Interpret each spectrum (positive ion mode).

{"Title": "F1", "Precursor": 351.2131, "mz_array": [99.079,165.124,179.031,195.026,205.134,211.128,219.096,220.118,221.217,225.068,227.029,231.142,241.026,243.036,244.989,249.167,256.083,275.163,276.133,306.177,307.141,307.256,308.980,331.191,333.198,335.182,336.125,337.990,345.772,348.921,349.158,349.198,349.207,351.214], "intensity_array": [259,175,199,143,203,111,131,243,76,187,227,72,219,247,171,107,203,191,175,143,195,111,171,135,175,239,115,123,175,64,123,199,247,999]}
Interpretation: Tentative composition C20H31O5+. This scan alone may not settle the call. Some main peaks are unassigned, so the spectrum may be mixed. Observed at 3.6 min.

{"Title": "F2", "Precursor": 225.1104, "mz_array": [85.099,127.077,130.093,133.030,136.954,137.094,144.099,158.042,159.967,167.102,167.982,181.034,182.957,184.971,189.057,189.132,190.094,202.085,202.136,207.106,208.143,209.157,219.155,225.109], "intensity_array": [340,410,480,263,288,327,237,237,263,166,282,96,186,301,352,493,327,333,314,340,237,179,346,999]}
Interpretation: Tentative composition C10H18NaO4+. This ion alone may not settle the call. Some main peaks are unassigned, so the spectrum may be mixed. Observed at 3.6 min.

{"Title": "F3", "Precursor": 155.1057, "mz_array": [85.027,91.053,95.084,96.087,99.050,99.081,109.064,109.101,113.057,113.966,119.088,127.111,133.843,135.965,136.900,137.095,138.098,155.106], "intensity_array": [437,149,366,129,170,179,126,425,193,149,407,138,41,144,120,562,164,999], "ann": ["C4H5O2+ loss of C5H10","C7H7+ loss of C2H8O2","","","","C6H11O+ loss of C3H4O","C7H9O+ loss of C2H6O","C8H13+ loss of CH2O2","","","","C8H15O+ loss of CO","","","","C9H13O+ loss of H2O","","C9H15O2+ precursor"]}
Interpretation: C9H15O2+; most likely C9H14O2 as [M+H]+. No structure assigned. This scan alone may not settle the call. Observed at 3.7 min.
Ranked candidates for C9H14O2 [M+H]+: 5-pent-1-enyloxolan-2-one, CCCC=CC1CCC(=O)O1 0.13; 5-(3-methylbut-1-enyl)oxolan-2-one, CC(C)C=CC1CCC(=O)O1 0.04; other 0.83

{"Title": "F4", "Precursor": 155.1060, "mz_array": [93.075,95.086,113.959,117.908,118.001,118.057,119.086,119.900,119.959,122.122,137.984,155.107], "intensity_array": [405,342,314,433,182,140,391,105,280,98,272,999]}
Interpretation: The ion is C9H15O2+. This scan alone may not settle the call. Observed at 3.7 min.

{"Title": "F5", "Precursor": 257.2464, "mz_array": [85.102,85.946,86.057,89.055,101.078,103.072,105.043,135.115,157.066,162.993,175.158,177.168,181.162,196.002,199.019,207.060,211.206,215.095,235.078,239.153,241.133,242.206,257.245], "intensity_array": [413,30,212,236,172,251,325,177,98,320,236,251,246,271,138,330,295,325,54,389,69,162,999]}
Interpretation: Tentative composition C16H33O2+. This scan alone may not settle the call. Some main peaks are unassigned, so the spectrum may be mixed. Observed at 3.7 min.

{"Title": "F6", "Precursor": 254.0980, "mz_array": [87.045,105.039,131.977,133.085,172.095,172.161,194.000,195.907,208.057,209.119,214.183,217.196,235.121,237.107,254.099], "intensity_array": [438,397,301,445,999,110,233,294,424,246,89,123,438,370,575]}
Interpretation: Neutral losses: C2H6O to 208.057. By mass alone: 87.045 C4H7O2+. No formula scored well. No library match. Observed at 3.8 min.

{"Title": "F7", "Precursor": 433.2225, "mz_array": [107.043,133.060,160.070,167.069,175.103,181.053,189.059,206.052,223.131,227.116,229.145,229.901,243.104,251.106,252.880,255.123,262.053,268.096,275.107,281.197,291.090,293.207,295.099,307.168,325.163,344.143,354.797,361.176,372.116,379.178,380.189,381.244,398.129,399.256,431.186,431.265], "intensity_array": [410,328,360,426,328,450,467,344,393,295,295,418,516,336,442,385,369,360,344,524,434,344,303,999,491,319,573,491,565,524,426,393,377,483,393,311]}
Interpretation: Tentative composition C24H33O7+. This scan alone may not settle the call. Some main peaks are unassigned, so the spectrum may be mixed. Observed at 3.8 min.

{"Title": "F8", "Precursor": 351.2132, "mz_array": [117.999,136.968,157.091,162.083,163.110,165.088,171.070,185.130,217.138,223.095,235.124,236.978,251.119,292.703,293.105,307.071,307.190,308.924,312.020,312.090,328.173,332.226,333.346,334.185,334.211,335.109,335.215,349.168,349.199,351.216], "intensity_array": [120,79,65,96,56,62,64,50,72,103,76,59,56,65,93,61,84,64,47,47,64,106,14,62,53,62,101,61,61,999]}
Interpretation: Tentative composition C20H31O5+. This scan alone may not settle the call. Observed at 3.9 min.

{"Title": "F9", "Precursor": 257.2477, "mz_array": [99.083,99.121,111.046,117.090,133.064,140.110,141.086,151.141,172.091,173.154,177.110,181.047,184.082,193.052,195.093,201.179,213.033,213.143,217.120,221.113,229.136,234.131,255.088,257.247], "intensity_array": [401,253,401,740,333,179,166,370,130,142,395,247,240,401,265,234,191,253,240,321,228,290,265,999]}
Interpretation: Tentative composition C16H33O2+. Some main peaks are unassigned, so the spectrum may be mixed. Observed at 3.9 min.

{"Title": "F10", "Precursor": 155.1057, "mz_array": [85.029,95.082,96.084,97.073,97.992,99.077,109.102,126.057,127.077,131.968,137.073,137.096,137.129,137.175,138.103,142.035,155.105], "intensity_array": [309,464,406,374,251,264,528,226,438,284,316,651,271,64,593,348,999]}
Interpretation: Candidate ion formulas, none certain: C9H15O2+ (score 0.75, explains 30%). If C9H15O2+: peaks explained: 137.096 C9H13O+, 109.102 C8H13+, 85.029 C4H5O2+. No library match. Observed at 3.9 min.

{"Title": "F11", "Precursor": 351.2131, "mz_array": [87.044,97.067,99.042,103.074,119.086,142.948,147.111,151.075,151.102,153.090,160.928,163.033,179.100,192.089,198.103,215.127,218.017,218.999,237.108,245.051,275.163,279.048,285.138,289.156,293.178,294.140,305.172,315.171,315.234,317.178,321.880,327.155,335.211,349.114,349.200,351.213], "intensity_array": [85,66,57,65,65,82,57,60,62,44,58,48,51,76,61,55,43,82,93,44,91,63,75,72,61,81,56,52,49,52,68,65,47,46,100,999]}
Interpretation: Tentative composition C20H31O5+. This scan alone may not settle the call. Observed at 3.9 min.

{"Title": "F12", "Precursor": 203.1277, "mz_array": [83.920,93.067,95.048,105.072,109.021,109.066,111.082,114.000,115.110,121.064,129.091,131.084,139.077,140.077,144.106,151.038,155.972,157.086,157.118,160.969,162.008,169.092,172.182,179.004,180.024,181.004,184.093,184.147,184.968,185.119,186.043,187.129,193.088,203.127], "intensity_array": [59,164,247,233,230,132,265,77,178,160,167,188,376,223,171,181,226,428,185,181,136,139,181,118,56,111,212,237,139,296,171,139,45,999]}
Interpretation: Tentative composition C10H19O4+. Some main peaks are unassigned, so the spectrum may be mixed. Observed at 4.0 min.

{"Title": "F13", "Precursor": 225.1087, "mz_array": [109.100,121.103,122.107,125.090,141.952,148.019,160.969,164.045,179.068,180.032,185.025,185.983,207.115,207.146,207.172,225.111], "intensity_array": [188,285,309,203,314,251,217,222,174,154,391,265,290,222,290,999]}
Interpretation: Tentative composition C10H18NaO4+. This ion alone may not settle the call. Some main peaks are unassigned, so the spectrum may be mixed. Observed at 4.0 min.

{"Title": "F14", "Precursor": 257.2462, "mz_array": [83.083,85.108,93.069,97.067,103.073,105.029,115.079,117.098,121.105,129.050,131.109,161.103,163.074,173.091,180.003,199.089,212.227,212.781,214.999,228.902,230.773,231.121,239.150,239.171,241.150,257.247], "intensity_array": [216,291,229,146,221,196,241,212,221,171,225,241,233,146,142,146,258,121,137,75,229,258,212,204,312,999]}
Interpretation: Tentative composition C16H33O2+. This scan alone may not settle the call. Some main peaks are unassigned, so the spectrum may be mixed. Observed at 4.1 min.

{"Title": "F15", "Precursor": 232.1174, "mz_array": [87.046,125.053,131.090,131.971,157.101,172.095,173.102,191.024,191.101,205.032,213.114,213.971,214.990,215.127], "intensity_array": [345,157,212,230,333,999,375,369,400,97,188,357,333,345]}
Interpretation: Tentative composition C10H18NO5+. This spectrum alone may not be enough to confirm it. Some main peaks are unassigned, so the spectrum may be mixed. Observed at 4.1 min.

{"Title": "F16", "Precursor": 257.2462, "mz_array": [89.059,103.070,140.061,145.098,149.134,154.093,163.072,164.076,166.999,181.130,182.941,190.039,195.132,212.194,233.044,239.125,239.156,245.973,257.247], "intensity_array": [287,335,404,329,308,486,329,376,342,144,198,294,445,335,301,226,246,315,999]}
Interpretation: Tentative composition C16H33O2+. This scan alone may not settle the call. Some main peaks are unassigned, so the spectrum may be mixed. Observed at 4.1 min.

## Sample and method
Organism: Homo sapiens
Mass spectrometer: maXis
Material: skin swab, Foot
Method: C18 positive ESI, maXis Q-TOF
Clinical group: healthy
Time: week 0
Treatment: personal products before study
Project: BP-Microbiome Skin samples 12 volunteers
